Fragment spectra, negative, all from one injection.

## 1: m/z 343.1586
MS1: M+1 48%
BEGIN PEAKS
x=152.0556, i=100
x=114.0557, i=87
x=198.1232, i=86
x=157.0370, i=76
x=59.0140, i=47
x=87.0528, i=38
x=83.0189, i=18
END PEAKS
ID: Small ions: 114.0557 C5H8NO2-, 59.0140 C2H3O2-. Retention time: 335 s. Collision energy 30.

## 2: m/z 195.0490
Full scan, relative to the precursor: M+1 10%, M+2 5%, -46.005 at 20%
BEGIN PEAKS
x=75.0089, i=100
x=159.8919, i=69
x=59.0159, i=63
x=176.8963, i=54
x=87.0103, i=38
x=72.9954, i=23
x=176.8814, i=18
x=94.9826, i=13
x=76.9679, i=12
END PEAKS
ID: Composition C6H11O7-; not identified further. A better scan would help confirm this. Some main peaks are unassigned, so the spectrum may be mixed. Retention time: 336 s. Collision energy 30.

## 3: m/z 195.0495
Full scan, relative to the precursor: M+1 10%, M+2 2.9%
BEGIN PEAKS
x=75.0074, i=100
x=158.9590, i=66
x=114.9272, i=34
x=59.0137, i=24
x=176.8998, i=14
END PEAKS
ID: Composition C6H11O7-; not identified further. A better scan would help confirm this. Retention time: 337 s. Collision energy 30.

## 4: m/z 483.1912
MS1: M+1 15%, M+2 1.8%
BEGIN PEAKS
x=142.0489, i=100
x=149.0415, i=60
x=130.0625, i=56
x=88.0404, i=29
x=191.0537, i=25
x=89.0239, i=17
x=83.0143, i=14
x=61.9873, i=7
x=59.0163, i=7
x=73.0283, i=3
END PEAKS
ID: Small ions: 89.0239 C3H5O3-, 88.0404 C3H6NO2-, 83.0143 C4H3O2-. Commonly read as 89.0239 (lactate), though other structures fit. Retention time: 337 s. Collision energy 30.

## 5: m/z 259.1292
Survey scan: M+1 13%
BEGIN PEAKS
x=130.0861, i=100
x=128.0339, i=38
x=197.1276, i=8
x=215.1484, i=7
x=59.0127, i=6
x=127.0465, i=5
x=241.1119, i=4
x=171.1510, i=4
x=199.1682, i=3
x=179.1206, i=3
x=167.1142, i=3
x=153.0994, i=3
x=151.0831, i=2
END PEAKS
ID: Composition C11H19N2O5-; not identified further. A better scan would help confirm this. Retention time: 341 s. Collision energy 30.

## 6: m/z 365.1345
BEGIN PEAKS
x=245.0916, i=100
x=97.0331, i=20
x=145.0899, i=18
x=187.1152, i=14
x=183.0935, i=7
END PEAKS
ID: [M-H]- of C17H22N2O7; a weak lead is Tryptophan 2-C-mannoside, NC(Cc1c(C2OC(CO)C(O)C(O)C2O)[nH]c2ccccc12)C(=O)O or something close to it. Confidence 0.54. Retention time: 343 s. Collision energy 30.
Ranked candidates for C17H22N2O7 [M-H]-: Tryptophan 2-C-mannoside, NC(Cc1c(C2OC(CO)C(O)C(O)C2O)[nH]c2ccccc12)C(=O)O (0.47) | not listed (0.53)
Fragment ions: 145.0899 C10H11N-• | 183.0935 C12H11N2- | 245.0916 C13H13N2O3-

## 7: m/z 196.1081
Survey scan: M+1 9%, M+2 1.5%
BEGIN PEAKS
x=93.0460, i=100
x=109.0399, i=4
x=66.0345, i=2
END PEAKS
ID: Likely formula C9H15N3O2 ([M-H]-, ion C9H14N3O2-). Class: Carboxylic acids and derivatives. Confidence 0.87. Retention time: 345 s. Collision energy 30.
Ranked candidates for C9H15N3O2 [M-H]-: Hercynine, C[N+](C)(C)C(Cc1cnc[nH]1)C(=O)[O-] (0.45) | 3-(1H-imidazol-5-yl)-2-(propylamino)propanoic acid, CCCNC(Cc1cnc[nH]1)C(=O)O (0.03) | not listed (0.52)
Fragment ions: 93.0460 C5H5N2-

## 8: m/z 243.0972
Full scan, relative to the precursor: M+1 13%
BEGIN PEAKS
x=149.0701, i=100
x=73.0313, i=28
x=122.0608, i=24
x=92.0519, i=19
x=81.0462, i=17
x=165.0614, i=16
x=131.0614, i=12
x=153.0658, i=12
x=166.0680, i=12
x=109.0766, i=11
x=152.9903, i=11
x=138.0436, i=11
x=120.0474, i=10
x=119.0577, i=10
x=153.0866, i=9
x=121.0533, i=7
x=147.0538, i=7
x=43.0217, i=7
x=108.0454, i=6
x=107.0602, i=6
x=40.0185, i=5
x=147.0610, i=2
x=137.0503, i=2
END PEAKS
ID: Tentative composition C10H15N2O5-. Confidence 0.53. Retention time: 346 s. Collision energy 30.
Fragment ions: 40.0185 C2H2N- | 81.0462 C4H5N2- | 108.0454 C6H6NO- | 109.0766 C6H9N2- | 122.0608 C7H8NO- | 131.0614 C8H7N2- | 138.0436 C6H6N2O2-• | 153.0658 C7H9N2O2- (loss of C3H6O3)

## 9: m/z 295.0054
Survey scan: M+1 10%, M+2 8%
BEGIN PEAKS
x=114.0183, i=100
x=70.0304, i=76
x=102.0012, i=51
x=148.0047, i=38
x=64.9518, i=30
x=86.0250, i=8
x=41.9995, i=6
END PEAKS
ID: Likely formula C8H12N2O6S2 ([M-H]-, ion C8H11N2O6S2-). Class: Carboxylic acids and derivatives. Confidence 0.99. Retention time: 347 s. Collision energy 30.
Ranked candidates for C8H12N2O6S2 [M-H]-: O=CNC(CSSCC(NC=O)C(=O)O)C(=O)O (0.48) | O=CNC(CSSCC(C=O)NC(=O)O)C(=O)O (0.12) | NC(CSSCC(C(=O)O)N(C=O)C=O)C(=O)O (0.06) | not listed (0.34)
Fragment ions: 64.9518 HS2- | 70.0304 C3H4NO- | 86.0250 C3H4NO2- | 102.0012 C3H4NOS-

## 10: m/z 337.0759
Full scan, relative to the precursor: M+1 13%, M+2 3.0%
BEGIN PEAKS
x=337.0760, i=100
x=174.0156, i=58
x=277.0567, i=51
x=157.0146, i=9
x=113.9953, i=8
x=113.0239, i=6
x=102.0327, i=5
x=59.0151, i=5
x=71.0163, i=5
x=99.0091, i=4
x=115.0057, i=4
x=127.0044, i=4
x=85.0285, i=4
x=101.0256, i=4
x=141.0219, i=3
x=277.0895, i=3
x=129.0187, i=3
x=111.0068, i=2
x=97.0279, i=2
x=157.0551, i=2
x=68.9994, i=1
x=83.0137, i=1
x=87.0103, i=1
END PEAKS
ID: Losses from the precursor: C2H4O2 to 277.0567, C6H12O6 to 157.0146. Small ions: 113.0239 C5H5O3-, 99.0091 C4H3O3-, 85.0285 C4H5O2-. Retention time: 347 s. Collision energy 30.

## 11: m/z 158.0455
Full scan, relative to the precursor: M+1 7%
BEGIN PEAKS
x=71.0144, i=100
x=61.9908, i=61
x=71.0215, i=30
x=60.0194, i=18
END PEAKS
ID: Composition C6H8NO4-; not identified further. Some main peaks are unassigned, so the spectrum may be mixed. Retention time: 349 s. Collision energy 30.

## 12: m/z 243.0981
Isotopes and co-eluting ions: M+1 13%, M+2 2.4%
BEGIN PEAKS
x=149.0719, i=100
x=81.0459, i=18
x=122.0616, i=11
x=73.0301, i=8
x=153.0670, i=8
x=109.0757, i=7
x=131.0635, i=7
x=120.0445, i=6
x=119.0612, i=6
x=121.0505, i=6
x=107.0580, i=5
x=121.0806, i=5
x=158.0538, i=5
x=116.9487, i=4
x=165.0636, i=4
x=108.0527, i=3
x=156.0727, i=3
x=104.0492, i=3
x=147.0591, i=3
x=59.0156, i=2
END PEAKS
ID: Tentative composition C10H15N2O5-. Confidence 0.53. Retention time: 351 s. Collision energy 30.
Fragment ions: 73.0301 C3H5O2- | 81.0459 C4H5N2- | 119.0612 C7H7N2- | 120.0445 C7H6NO- | 121.0505 C4H9O4- | 122.0616 C7H8NO- | 149.0719 C8H9N2O- (loss of C2H6O4) | 153.0670 C7H9N2O2- (loss of C3H6O3)

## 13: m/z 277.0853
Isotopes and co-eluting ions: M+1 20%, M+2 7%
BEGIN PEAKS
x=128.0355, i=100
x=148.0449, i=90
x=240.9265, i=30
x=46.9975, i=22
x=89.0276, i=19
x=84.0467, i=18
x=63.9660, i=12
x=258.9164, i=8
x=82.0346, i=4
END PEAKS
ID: Tentative composition C10H17N2O5S-. A better scan would help confirm this. Retention time: 351 s. Collision energy 30.

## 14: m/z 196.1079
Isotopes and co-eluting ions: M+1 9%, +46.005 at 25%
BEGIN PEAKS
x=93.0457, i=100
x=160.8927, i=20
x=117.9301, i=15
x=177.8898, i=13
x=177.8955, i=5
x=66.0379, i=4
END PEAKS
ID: Likely formula C9H15N3O2 ([M-H]-, ion C9H14N3O2-). A better scan would help confirm this. Confidence 0.81. Retention time: 352 s. Collision energy 30.
Fragment ions: 93.0457 C5H5N2-

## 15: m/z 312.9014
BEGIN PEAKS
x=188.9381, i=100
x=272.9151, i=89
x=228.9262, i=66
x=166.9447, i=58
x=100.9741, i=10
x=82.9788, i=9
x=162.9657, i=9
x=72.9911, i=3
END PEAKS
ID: Likely inorganic or metal-containing ion. Confidence 0.80. Retention time: 353 s. Collision energy 30.

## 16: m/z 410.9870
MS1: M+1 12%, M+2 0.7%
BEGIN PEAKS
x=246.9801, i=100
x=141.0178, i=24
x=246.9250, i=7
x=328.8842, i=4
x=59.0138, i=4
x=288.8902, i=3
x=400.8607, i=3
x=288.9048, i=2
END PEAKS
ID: Likely inorganic or metal-containing ion. A better scan would help confirm this. Confidence 0.78. Retention time: 354 s. Collision energy 30.

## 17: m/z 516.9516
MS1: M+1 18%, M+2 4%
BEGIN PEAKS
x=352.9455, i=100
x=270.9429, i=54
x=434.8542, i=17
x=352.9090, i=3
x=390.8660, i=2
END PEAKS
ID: Likely inorganic or metal-containing ion. Confidence 0.80. Retention time: 354 s. Collision energy 30.

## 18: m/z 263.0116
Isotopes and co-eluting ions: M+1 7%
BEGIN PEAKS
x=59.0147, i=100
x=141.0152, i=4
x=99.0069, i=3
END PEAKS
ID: Likely salt cluster ion: C6H10O7Na3-. Confidence 0.97. Retention time: 354 s. Collision energy 30.

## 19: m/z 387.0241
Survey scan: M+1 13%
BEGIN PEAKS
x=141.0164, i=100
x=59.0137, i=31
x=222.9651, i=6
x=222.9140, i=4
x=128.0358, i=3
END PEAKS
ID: Likely salt cluster ion: C10H15O10Na4-. A better scan would help confirm this. Confidence 0.87. Retention time: 354 s. Collision energy 30.

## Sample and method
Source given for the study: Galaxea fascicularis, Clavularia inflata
Acquired on: ABI Sciex 6600 TripleTOF
Preparation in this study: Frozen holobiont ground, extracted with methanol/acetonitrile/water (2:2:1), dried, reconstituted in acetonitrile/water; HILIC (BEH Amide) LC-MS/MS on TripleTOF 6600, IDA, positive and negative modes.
Treatment: heat stress (33 °C)
Time: 72 h
Method: HILIC, negative mode
Material: whole coral holobiont
Data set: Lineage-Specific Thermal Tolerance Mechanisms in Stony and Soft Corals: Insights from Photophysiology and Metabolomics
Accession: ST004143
